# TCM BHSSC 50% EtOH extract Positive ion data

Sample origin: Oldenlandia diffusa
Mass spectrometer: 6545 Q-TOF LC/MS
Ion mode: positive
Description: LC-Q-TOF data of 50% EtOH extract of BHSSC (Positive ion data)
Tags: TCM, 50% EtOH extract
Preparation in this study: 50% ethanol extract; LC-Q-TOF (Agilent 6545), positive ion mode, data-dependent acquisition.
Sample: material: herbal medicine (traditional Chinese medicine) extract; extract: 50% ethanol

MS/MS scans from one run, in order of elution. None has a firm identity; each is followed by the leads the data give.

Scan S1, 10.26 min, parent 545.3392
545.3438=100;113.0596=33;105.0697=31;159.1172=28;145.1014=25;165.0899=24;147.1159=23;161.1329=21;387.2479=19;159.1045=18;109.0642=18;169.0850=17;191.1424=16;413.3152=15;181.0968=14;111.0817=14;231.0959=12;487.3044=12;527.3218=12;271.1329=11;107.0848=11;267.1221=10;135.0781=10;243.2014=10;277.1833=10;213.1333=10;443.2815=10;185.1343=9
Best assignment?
By mass alone: 161.1329 C12H17+, 159.1172 C12H15+, 145.1014 C11H13+, 105.0697 C8H9+.

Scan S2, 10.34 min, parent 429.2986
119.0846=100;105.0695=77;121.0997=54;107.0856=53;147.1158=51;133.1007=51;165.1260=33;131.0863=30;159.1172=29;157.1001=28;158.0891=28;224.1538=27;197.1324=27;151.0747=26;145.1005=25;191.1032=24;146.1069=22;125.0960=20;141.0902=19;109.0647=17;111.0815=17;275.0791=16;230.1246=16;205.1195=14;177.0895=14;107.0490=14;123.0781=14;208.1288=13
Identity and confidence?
Tentative composition C27H41O4+. Estimated probability 0.57.
Peaks:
  m/z 105.0695 C8H9+
  m/z 107.0490 C7H7O+
  m/z 107.0856 C8H11+
  m/z 109.0647 C7H9O+
  m/z 119.0846 C9H11+
  m/z 121.0997 C9H13+
  m/z 125.0960 C8H13O+
  m/z 131.0863 C10H11+
  m/z 133.1007 C10H13+
  m/z 141.0902 C8H13O2+
  m/z 145.1005 C11H13+
  m/z 147.1158 C11H15+
  m/z 151.0747 C9H11O2+
  m/z 157.1001 C12H13+
  m/z 159.1172 C12H15+
  m/z 165.1260 C11H17O+
  m/z 177.0895 C11H13O2+
  m/z 197.1324 C15H17+

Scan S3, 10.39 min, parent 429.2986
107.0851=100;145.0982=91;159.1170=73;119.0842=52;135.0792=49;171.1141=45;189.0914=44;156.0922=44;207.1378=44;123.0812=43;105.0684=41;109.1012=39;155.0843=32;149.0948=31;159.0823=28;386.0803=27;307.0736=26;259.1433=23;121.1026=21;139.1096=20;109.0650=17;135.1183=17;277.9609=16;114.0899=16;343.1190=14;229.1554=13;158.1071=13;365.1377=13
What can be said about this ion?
Tentative composition C27H41O4+. Estimated probability 0.83.
Peaks:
  m/z 105.0684 C8H9+
  m/z 107.0851 C8H11+
  m/z 109.0650 C7H9O+
  m/z 109.1012 C8H13+
  m/z 119.0842 C9H11+
  m/z 123.0812 C8H11O+
  m/z 135.0792 C9H11O+
  m/z 149.0948 C10H13O+
  m/z 155.0843 C12H11+
  m/z 159.1170 C12H15+
  m/z 189.0914 C12H13O2+
  m/z 207.1378 C13H19O2+

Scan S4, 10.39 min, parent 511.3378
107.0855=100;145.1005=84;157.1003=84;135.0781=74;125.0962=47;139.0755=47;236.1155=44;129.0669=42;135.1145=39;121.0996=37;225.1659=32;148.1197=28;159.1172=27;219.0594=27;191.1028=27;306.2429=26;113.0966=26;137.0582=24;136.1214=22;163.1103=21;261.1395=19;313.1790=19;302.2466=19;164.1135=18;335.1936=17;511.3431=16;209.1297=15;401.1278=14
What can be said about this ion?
By mass alone: 159.1172 C12H15+, 145.1005 C11H13+, 113.0966 C7H13O+, 107.0855 C8H11+.

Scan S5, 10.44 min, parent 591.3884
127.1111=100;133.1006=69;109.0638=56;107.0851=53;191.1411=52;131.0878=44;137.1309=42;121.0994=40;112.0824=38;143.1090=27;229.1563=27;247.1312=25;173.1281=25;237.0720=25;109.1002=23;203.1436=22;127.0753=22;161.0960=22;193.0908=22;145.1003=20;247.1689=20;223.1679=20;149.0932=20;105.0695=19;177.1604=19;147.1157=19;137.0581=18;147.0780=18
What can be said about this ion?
Tentative composition C34H55O8+. Estimated probability 0.76.
Peaks:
  m/z 105.0695 C8H9+
  m/z 107.0851 C8H11+
  m/z 109.0638 C7H9O+
  m/z 109.1002 C8H13+
  m/z 121.0994 C9H13+
  m/z 127.0753 C7H11O2+
  m/z 127.1111 C8H15O+
  m/z 133.1006 C10H13+
  m/z 137.0581 C8H9O2+
  m/z 137.1309 C10H17+
  m/z 145.1003 C11H13+
  m/z 147.1157 C11H15+
  m/z 161.0960 C11H13O+
  m/z 191.1411 C13H19O+
  m/z 203.1436 C14H19O+
  m/z 223.1679 C14H23O2+
  m/z 229.1563 C16H21O+
  m/z 247.1312 C15H19O3+
  m/z 247.1689 C16H23O2+

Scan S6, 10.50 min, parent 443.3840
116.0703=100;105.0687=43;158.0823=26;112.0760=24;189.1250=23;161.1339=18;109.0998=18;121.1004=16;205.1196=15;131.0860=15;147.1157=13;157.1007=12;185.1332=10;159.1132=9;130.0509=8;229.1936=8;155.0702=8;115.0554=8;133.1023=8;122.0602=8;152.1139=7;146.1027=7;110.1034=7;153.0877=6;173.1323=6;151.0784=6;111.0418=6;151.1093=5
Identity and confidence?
Candidate ion formulas, none certain: C25H51N2O4+ (83% of fragment height). Top candidate: [M+H]+ of C25H50N2O4. Assuming C25H51N2O4+: main product ions: 229.1936 C17H25+, 189.1250 C13H17O+, 185.1332 C14H17+, 173.1323 C13H17+, 159.1132 C7H15N2O2+, 157.1007 C12H13+, 155.0702 C8H11O3+, 153.0877 C4H13N2O4+, 147.1157 C11H15+, 131.0860 C10H11+, 122.0602 C7H8NO+, 121.1004 C9H13+, 116.0703 C5H10NO2+, 112.0760 C6H10NO+, 109.0998 C8H13+, 105.0687 C8H9+.

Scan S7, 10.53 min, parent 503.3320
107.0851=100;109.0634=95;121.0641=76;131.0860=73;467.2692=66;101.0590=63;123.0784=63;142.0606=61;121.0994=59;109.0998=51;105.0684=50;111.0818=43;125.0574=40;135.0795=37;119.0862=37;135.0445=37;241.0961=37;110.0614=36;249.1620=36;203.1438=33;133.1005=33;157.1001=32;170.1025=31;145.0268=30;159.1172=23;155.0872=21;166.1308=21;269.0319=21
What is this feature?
By mass alone: 159.1172 C12H15+, 133.1005 C10H13+, 131.0860 C10H11+, 119.0862 C9H11+, 107.0851 C8H11+. Candidate ion formulas, none certain: C28H48NaO6+ (86% of fragment height).

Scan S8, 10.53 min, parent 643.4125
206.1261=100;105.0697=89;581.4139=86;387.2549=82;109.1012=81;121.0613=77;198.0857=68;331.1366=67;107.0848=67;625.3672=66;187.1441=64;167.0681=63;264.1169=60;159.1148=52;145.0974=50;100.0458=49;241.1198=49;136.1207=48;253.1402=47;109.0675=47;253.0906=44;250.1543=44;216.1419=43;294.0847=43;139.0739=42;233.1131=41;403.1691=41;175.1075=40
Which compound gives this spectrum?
By mass alone: 109.1012 C8H13+, 105.0697 C8H9+.

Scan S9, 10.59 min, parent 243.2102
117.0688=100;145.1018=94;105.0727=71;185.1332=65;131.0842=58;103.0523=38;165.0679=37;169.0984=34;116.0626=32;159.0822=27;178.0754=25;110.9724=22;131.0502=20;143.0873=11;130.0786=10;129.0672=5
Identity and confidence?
Tentative composition C18H27+. Estimated probability 0.55.
Peaks:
  m/z 117.0688 C9H9+
  m/z 131.0842 C10H11+
  m/z 145.1018 C11H13+ loss of C7H14
  m/z 185.1332 C14H17+ loss of C4H10

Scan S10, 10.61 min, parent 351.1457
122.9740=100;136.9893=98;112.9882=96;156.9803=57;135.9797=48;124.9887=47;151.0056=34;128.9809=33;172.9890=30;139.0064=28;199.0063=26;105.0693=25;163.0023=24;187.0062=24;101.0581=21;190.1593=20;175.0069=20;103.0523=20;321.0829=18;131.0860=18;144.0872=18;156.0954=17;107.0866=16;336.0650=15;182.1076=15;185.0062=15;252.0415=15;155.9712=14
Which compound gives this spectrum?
By mass alone: 131.0860 C10H11+, 107.0866 C8H11+, 105.0693 C8H9+.

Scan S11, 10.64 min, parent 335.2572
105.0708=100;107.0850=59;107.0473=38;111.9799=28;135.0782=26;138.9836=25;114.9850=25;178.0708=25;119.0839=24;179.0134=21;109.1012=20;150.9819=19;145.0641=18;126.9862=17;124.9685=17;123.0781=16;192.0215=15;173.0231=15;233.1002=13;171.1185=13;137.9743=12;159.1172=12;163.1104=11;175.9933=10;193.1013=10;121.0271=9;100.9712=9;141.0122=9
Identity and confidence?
Tentative composition C21H35O3+.

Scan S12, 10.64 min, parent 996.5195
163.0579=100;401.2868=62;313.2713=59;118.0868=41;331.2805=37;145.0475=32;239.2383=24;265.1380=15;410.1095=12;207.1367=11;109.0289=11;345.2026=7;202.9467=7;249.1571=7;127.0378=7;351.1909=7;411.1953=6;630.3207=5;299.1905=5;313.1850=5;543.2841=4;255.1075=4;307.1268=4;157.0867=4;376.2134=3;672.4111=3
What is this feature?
By mass alone: 118.0868 C5H12NO2+, 109.0289 C6H5O2+.

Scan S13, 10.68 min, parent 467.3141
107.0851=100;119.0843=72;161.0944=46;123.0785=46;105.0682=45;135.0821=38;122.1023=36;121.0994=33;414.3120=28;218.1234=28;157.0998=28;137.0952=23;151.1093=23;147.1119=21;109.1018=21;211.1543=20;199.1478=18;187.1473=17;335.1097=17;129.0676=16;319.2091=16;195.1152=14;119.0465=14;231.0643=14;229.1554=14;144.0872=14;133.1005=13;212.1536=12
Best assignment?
Tentative composition C30H43O4+. Estimated probability 0.86.
Peaks:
  m/z 105.0682 C8H9+
  m/z 107.0851 C8H11+
  m/z 109.1018 C8H13+
  m/z 119.0843 C9H11+
  m/z 121.0994 C9H13+
  m/z 133.1005 C10H13+
  m/z 137.0952 C9H13O+
  m/z 157.0998 C12H13+
  m/z 161.0944 C11H13O+
  m/z 187.1473 C14H19+
  m/z 195.1152 C15H15+
  m/z 199.1478 C15H19+
  m/z 231.0643 C13H11O4+

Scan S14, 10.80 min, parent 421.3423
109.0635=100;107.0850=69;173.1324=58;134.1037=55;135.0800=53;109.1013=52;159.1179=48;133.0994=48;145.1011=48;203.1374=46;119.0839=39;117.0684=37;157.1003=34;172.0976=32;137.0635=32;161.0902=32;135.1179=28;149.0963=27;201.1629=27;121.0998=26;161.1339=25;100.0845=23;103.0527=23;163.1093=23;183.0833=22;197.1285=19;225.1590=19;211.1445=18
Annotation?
Tentative composition C30H45O+. This scan alone may not settle the call. Estimated probability 0.82.
Peaks:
  m/z 103.0527 C8H7+
  m/z 107.0850 C8H11+
  m/z 109.0635 C7H9O+
  m/z 109.1013 C8H13+
  m/z 117.0684 C9H9+
  m/z 119.0839 C9H11+
  m/z 121.0998 C9H13+
  m/z 133.0994 C10H13+
  m/z 135.0800 C9H11O+
  m/z 145.1011 C11H13+
  m/z 149.0963 C10H13O+
  m/z 157.1003 C12H13+
  m/z 173.1324 C13H17+
  m/z 201.1629 C15H21+

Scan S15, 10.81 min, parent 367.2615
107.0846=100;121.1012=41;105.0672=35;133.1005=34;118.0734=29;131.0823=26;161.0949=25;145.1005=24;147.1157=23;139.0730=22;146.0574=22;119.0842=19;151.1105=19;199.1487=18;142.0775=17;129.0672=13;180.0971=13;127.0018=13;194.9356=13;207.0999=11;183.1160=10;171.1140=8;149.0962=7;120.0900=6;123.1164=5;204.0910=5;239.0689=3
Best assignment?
Tentative composition C23H36NaO2+. Another ion of the same compound would help confirm this. Estimated probability 0.77.
Peaks:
  m/z 107.0846 C8H11+
  m/z 119.0842 C9H11+
  m/z 121.1012 C9H13+
  m/z 123.1164 C9H15+
  m/z 133.1005 C10H13+
  m/z 139.0730 C6H12NaO2+
  m/z 145.1005 C11H13+
  m/z 147.1157 C11H15+
  m/z 149.0962 C10H13O+
  m/z 151.1105 C10H15O+
  m/z 161.0949 C11H13O+
  m/z 183.1160 C14H15+
  m/z 199.1487 C15H19+

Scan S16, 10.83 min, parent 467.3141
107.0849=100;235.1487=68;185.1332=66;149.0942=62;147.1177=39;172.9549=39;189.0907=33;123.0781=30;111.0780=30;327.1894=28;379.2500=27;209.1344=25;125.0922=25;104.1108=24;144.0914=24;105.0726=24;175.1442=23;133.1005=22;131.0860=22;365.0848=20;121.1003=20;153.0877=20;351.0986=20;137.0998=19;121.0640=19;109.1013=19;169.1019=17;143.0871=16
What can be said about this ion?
Tentative composition C30H43O4+. Estimated probability 0.54.
Peaks:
  m/z 107.0849 C8H11+
  m/z 109.1013 C8H13+
  m/z 121.0640 C8H9O+
  m/z 121.1003 C9H13+
  m/z 131.0860 C10H11+
  m/z 133.1005 C10H13+
  m/z 147.1177 C11H15+
  m/z 149.0942 C10H13O+
  m/z 169.1019 C13H13+
  m/z 185.1332 C14H17+
  m/z 189.0907 C12H13O2+
  m/z 235.1487 C18H19+

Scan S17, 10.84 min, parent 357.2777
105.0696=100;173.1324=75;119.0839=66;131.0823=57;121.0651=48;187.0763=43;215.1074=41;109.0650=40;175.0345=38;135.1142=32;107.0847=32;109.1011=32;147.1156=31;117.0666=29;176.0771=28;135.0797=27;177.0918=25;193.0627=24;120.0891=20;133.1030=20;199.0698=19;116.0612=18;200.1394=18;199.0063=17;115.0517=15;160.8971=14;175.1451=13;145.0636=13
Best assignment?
Tentative composition C24H37O2+. This scan alone may not settle the call. Estimated probability 0.89.
Peaks:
  m/z 105.0696 C8H9+
  m/z 107.0847 C8H11+
  m/z 109.0650 C7H9O+
  m/z 109.1011 C8H13+
  m/z 119.0839 C9H11+
  m/z 121.0651 C8H9O+
  m/z 135.0797 C9H11O+
  m/z 145.0636 C10H9O+
  m/z 147.1156 C11H15+
  m/z 173.1324 C13H17+
  m/z 177.0918 C11H13O2+
  m/z 187.0763 C12H11O2+
  m/z 215.1074 C14H15O2+

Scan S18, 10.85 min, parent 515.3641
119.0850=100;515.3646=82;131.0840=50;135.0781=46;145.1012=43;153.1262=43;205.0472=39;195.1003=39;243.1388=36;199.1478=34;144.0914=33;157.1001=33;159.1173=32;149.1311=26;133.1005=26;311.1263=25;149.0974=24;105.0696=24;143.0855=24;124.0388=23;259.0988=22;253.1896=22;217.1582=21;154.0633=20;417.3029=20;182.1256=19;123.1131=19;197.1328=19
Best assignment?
By mass alone: 159.1173 C12H15+, 145.1012 C11H13+, 143.0855 C11H11+, 133.1005 C10H13+, 119.0850 C9H11+, 105.0696 C8H9+.

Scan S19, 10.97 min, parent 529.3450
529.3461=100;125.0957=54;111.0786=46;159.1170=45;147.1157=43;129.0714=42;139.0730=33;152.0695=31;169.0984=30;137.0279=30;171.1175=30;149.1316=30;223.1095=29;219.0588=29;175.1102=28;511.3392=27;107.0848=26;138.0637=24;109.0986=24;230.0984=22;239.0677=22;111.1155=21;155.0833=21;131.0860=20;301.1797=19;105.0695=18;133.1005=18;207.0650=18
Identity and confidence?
By mass alone: 159.1170 C12H15+, 133.1005 C10H13+, 131.0860 C10H11+, 111.1155 C8H15+, 105.0695 C8H9+.
